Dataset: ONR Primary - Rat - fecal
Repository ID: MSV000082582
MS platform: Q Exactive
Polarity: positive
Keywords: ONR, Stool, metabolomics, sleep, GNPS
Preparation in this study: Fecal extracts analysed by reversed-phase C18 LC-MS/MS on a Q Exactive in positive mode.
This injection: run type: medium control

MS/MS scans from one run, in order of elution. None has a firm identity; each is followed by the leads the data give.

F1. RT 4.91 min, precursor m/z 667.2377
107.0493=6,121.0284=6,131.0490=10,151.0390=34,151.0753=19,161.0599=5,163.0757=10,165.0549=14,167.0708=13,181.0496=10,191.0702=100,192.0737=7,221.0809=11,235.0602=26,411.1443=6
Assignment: Best ion formula, uncertain: C35H39O13+.
Fragment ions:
107.0493 = C7H7O+
121.0284 = C7H5O2+
131.0490 = C9H7O+
151.0390 = C8H7O3+
151.0753 = C9H11O2+
161.0599 = C10H9O2+
163.0757 = C10H11O2+
165.0549 = C9H9O3+
167.0708 = C9H11O3+
181.0496 = C9H9O4+
191.0702 = C11H11O3+
221.0809 = C12H13O4+
235.0602 = C12H11O5+
411.1443 = C23H23O7+

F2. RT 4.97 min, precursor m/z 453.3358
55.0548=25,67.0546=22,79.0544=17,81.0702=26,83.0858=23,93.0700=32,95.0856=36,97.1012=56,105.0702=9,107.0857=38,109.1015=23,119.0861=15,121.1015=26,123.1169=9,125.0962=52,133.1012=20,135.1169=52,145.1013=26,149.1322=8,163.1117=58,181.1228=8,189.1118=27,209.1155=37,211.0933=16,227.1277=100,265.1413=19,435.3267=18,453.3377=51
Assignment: Best ion formula, uncertain: C30H45O3+.
Fragment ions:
55.0548 = C4H7+
67.0546 = C5H7+
79.0544 = C6H7+
81.0702 = C6H9+
83.0858 = C6H11+
93.0700 = C7H9+
95.0856 = C7H11+
97.1012 = C7H13+
105.0702 = C8H9+
107.0857 = C8H11+
109.1015 = C8H13+
119.0861 = C9H11+
121.1015 = C9H13+
123.1169 = C9H15+
125.0962 = C8H13O+
133.1012 = C10H13+
135.1169 = C10H15+
145.1013 = C11H13+
149.1322 = C11H17+
163.1117 = C11H15O+
181.1228 = C11H17O2+
435.3267 = C30H43O2+ (loss of H2O)
453.3377 = C30H45O3+ (precursor)

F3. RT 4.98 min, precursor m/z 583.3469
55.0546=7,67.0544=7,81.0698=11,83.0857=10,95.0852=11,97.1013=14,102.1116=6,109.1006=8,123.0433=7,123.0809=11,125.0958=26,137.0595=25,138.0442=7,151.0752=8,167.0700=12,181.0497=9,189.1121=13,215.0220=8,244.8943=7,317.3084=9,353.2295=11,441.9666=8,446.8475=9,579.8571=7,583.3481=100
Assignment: By mass alone: 125.0958 C8H13O+, 123.0809 C8H11O+, 109.1006 C8H13+, 97.1013 C7H13+, 95.0852 C7H11+, 83.0857 C6H11+, 81.0698 C6H9+, 67.0544 C5H7+, 55.0546 C4H7+. No confident formula. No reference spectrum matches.
